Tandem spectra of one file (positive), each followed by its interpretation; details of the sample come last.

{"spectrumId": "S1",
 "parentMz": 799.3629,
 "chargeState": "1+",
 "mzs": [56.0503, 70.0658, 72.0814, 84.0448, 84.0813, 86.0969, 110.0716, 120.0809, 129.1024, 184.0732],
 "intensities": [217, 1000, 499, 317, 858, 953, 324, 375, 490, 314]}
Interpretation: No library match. No formula scored well. By mass alone: 129.1024 C6H13N2O+, 120.0809 C8H10N+, 110.0716 C5H8N3+, 86.0969 C5H12N+, 84.0813 C5H10N+, 84.0448 C4H6NO+, 72.0814 C4H10N+, 70.0658 C4H8N+, 56.0503 C3H6N+. Often a marker: 120.0809 (phenylalanine immonium), 110.0716 (histidine immonium), 84.0813 (lysine or pipecolate immonium); isomers are possible. Retention 357 s.

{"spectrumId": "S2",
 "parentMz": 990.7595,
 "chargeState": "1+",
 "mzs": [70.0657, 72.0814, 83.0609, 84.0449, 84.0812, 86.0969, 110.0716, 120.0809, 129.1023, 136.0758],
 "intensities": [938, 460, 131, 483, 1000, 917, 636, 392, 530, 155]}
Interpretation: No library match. No formula scored well. By mass alone: 120.0809 C8H10N+, 110.0716 C5H8N3+, 86.0969 C5H12N+, 84.0812 C5H10N+, 84.0449 C4H6NO+, 83.0609 C4H7N2+, 72.0814 C4H10N+, 70.0657 C4H8N+. Often a marker: 120.0809 (phenylalanine immonium), 110.0716 (histidine immonium), 84.0812 (lysine or pipecolate immonium); isomers are possible. Retention 357 s.

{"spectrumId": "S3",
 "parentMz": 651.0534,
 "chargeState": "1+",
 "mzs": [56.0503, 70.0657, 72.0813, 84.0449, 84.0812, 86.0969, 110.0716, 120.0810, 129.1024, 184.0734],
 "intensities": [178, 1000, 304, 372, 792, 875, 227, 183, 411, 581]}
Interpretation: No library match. No formula scored well. By mass alone: 129.1024 C6H13N2O+, 120.0810 C8H10N+, 110.0716 C5H8N3+, 86.0969 C5H12N+, 84.0812 C5H10N+, 84.0449 C4H6NO+, 72.0813 C4H10N+, 70.0657 C4H8N+, 56.0503 C3H6N+. Often a marker: 120.0810 (phenylalanine immonium), 110.0716 (histidine immonium), 84.0812 (lysine or pipecolate immonium); isomers are possible. Retention 359 s.

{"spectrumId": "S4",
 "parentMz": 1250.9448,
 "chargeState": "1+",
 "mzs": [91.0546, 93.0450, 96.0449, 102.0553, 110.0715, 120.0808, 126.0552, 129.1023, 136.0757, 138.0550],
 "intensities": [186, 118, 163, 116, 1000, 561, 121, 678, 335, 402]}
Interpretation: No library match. No formula scored well. By mass alone: 126.0552 C6H8NO2+, 120.0808 C8H10N+, 110.0715 C5H8N3+, 102.0553 C4H8NO2+, 96.0449 C5H6NO+, 93.0450 C5H5N2+, 91.0546 C7H7+. Often a marker: 120.0808 (phenylalanine immonium), 110.0715 (histidine immonium), 91.0546 (benzyl or tropylium); isomers are possible. Retention 362 s.

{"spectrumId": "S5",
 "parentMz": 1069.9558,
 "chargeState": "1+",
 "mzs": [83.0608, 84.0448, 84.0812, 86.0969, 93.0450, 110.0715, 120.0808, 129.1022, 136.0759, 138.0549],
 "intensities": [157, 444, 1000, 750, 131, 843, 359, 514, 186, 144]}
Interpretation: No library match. No formula scored well. By mass alone: 136.0759 C8H10NO+, 120.0808 C8H10N+, 110.0715 C5H8N3+, 93.0450 C5H5N2+, 86.0969 C5H12N+, 84.0812 C5H10N+, 84.0448 C4H6NO+, 83.0608 C4H7N2+. Often a marker: 136.0759 (tyrosine immonium), 120.0808 (phenylalanine immonium), 110.0715 (histidine immonium); isomers are possible. Retention 363 s.

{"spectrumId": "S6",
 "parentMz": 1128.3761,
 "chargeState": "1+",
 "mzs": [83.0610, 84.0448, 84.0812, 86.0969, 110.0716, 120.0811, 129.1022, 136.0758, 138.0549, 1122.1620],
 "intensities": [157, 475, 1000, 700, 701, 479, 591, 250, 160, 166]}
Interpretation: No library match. No formula scored well. By mass alone: 120.0811 C8H10N+, 110.0716 C5H8N3+, 86.0969 C5H12N+, 84.0812 C5H10N+, 84.0448 C4H6NO+, 83.0610 C4H7N2+. Often a marker: 120.0811 (phenylalanine immonium), 110.0716 (histidine immonium), 86.0969 (leucine or isoleucine immonium); isomers are possible. Retention 368 s.

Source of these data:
Organism or sample type: Mus musculus
Acquired on: Q Exactive
Preparation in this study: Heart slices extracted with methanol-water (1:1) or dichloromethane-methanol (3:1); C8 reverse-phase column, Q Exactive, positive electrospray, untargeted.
Material: heart slices
Extract: methanol-water (1:1)
Latitude and longitude as deposited: 35.19 N, 97.44 W
Method: C8 column, positive mode, Q Exactive
Data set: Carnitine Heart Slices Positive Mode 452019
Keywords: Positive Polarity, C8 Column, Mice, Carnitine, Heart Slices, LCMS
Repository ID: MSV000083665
